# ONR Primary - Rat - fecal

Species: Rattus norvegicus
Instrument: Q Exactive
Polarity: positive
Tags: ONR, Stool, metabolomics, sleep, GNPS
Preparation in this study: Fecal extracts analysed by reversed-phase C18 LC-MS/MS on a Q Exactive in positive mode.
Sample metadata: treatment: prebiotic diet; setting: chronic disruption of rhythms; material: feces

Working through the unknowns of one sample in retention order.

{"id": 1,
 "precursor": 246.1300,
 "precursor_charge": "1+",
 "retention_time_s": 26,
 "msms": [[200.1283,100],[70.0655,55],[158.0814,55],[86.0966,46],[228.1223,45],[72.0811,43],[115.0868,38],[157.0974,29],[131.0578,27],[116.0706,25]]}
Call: By mass alone: 86.0966 C5H12N+, 72.0811 C4H10N+, 70.0655 C4H8N+. Commonly read as 86.0966 (leucine or isoleucine immonium), 70.0655 (proline immonium), though other structures fit.

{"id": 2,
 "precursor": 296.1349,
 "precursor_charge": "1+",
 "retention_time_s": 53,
 "msms": [[164.0932,100,"C7H10N5+"],[296.1331,23,"precursor"],[232.9293,12],[250.9385,5]]}
Call: [M+H]+ of C12H17N5O4; a weak lead is N6,N6-Dimethyladenosine, CN(C)c1ncnc2c1ncn2C1OC(CO)C(O)C1O or something close to it. Class: Purine nucleosides. This scan alone may not settle the call.
Candidates for C12H17N5O4 [M+H]+, with the chance of each: N6,N6-Dimethyladenosine, CN(C)c1ncnc2c1ncn2C1OC(CO)C(O)C1O 0.34; n6-ethyladenosine, CCNc1ncnc2c1ncn2C1OC(CO)C(O)C1O 0.10; none of these 0.56

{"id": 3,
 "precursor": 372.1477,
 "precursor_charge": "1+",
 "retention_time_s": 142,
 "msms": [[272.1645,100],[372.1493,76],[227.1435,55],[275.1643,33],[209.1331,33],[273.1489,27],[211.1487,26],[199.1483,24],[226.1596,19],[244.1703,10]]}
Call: Tentative formulas, best first: C17H26NO6S+ (score 0.74, explains 82%); C20H23ClN3O2+ (score 0.26, explains 74%). Assuming C17H26NO6S+: peaks explained: 275.1643 C17H23O3+, 273.1489 C17H21O3+, 272.1645 C17H22NO2+, 244.1703 C16H22NO+, 227.1435 C16H19O+, 226.1596 C16H20N+, 211.1487 C16H19+, 209.1331 C16H17+, 199.1483 C15H19+.

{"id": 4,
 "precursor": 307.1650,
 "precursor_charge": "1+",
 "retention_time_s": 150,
 "msms": [[182.1177,100,"C10H16NO2+"],[122.0964,30,"C8H12N+"],[289.1549,18,"C16H21N2O3+ loss of H2O"],[247.1806,17],[164.1073,13,"C10H14NO+"],[150.0552,11,"C8H8NO2+"],[126.0914,8,"C7H12NO+"],[272.1285,8,"C16H18NO3+ loss of H2O + NH3"],[138.0914,8,"C8H12NO+"],[122.0603,7,"C7H8NO+"]]}
Call: Composition C16H23N2O4+; not identified further. This scan alone may not settle the call.

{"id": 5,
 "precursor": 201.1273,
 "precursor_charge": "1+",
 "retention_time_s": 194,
 "msms": [[201.1274,100,"precursor"],[177.9562,29],[159.1169,27,"C12H15+ loss of C2H2O"],[145.1015,17,"C11H13+ loss of C3H4O"],[183.1172,16,"C14H15+ loss of H2O"],[155.9751,13],[143.0859,11,"C11H11+ loss of C3H6O"],[117.0702,10,"C9H9+ loss of C5H8O"],[131.0858,9,"C10H11+ loss of C4H6O"],[131.9746,9]]}
Call: Composition C14H17O+; not identified further.
Candidates for C14H16O [M+H]+, with the chance of each: tetracyclo[9.3.0.01,4.05,9]tetradeca-7,10-dien-2-one, O=C1CC2C3CC=CC3C=C3CCCC132 0.08; C=C1C2C3CC4C2C(=O)C2(C)C1C3C42C 0.04; none of these 0.88

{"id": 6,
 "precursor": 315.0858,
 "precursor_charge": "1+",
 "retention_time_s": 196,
 "msms": [[123.0441,100,"C7H7O2+"],[151.0392,96,"C8H7O3+"],[137.0598,64,"C8H9O2+"],[126.0913,21],[300.0623,20,"C16H12O6+•"],[315.0856,19,"precursor"],[268.1775,18],[269.1899,17],[287.0910,17,"C16H15O5+ loss of CO"],[163.0394,16,"C9H7O3+"]]}
Call: Likely Pisatin, COc1ccc2c(c1)OCC1(O)c3cc4c(cc3OC21)OCO4 (C17H14O6, [M+H]+).
Candidates for C17H14O6 [M+H]+, with the chance of each: Pisatin, COc1ccc2c(c1)OCC1(O)c3cc4c(cc3OC21)OCO4 0.80; COC1Oc2cc(O)ccc2C2Oc3cc4c(cc3C12)OCO4 0.06; COc1cc2c(cc1O)C1Oc3cc4c(cc3C1CO2)OCO4 0.04; none of these 0.10

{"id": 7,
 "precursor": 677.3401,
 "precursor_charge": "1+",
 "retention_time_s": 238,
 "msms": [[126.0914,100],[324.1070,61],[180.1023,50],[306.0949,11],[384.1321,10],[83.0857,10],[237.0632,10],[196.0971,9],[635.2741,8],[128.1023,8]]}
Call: By mass alone: 126.0914 C7H12NO+, 83.0857 C6H11+.

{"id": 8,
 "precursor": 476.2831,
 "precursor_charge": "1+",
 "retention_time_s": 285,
 "msms": [[75.0266,100,"C3H7S+"],[476.2821,57,"precursor"],[109.1012,38,"C8H13+"],[92.0530,38,"C3H10NS+"],[95.0857,22,"C7H11+"],[135.0806,20,"C9H11O+"],[121.1012,17,"C9H13+"],[149.0972,17,"C10H13O+"],[119.0858,16,"C9H11+"],[147.1172,16,"C11H15+"]]}
Call: Likely formula C27H41NO4S ([M+H]+, ion C27H42NO4S+). Class: Steroids and steroid derivatives. This scan alone may not settle the call.
Candidates for C27H41NO4S [M+H]+, with the chance of each: CSCCNC(=O)CCC(C)C1CCC2C3CC(=O)C4CC(=O)CCC4(C)C3CC(=O)C12C (in silico) 0.14; CSCCNC(=O)CCC(C)C1CCC2C3C(=O)CC4CC(=O)CCC4(C)C3CC(=O)C12C (in silico) 0.05; none of these 0.81

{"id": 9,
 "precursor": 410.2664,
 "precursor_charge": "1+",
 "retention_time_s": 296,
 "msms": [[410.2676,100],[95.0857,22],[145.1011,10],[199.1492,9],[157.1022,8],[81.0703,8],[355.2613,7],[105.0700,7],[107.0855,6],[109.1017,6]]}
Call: Tentative formulas, best first: C19H41NO6P+ (score 0.51, explains 95%). The first would be C19H40NO6P as [M+H]+. Assuming C19H41NO6P+: main product ions: 355.2613 C17H40O5P+, 199.1492 C15H19+, 157.1022 C12H13+, 145.1011 C11H13+, 109.1017 C8H13+, 107.0855 C8H11+, 105.0700 C8H9+, 95.0857 C7H11+, 81.0703 C6H9+.

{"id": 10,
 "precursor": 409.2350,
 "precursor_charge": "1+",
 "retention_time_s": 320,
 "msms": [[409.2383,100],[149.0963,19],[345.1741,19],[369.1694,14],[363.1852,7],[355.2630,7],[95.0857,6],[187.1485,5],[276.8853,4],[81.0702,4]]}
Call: By mass alone: 149.0963 C10H13O+, 95.0857 C7H11+, 81.0702 C6H9+.

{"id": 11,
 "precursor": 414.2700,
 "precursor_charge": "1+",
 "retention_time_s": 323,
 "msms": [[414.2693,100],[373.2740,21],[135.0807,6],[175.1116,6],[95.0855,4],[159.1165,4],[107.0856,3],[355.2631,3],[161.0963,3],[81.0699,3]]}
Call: By mass alone: 159.1165 C12H15+, 135.0807 C9H11O+, 107.0856 C8H11+, 95.0855 C7H11+, 81.0699 C6H9+.

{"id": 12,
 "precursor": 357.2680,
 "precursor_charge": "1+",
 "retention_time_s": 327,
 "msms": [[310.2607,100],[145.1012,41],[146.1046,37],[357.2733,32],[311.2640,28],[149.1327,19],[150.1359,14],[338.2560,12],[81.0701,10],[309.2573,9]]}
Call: By mass alone: 149.1327 C11H17+, 145.1012 C11H13+, 81.0701 C6H9+.

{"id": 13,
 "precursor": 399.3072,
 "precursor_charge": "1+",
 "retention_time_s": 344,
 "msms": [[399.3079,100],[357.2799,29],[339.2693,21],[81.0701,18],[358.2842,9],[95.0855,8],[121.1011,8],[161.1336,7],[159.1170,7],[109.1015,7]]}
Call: By mass alone: 159.1170 C12H15+, 121.1011 C9H13+, 109.1015 C8H13+, 95.0855 C7H11+, 81.0701 C6H9+.

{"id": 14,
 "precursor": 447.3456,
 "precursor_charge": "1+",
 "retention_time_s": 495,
 "msms": [[151.0755,100,"C9H11O2+"],[184.8883,31],[191.1072,28,"C12H15O2+"],[165.0911,23,"C10H13O2+"],[205.1218,10,"C13H17O2+"],[447.3453,9,"precursor"],[150.0678,8],[166.0940,8],[429.3350,8,"C28H45O3+ loss of H2O"],[90.9769,7]]}
Call: Likely formula C28H46O4 ([M+H]+, ion C28H47O4+). Class: Prenol lipids.
Candidates for C28H46O4 [M+H]+, with the chance of each: 13'-Carboxy-gamma-tocopherol, Cc1c(O)cc2c(c1C)OC(C)(CCCC(C)CCCC(C)CCCC(C)C(=O)O)CC2 0.35; COc1cc(C)c2c(c1)CCC(C)(CCCC(C)CCCC(C)CCCC(C)C(=O)O)O2 0.06; CC1=C(C)C(=O)C(CCC(C)CCCC(C)CCCC(C)CCCC(C)C(=O)O)=CC1=O 0.06; none of these 0.53
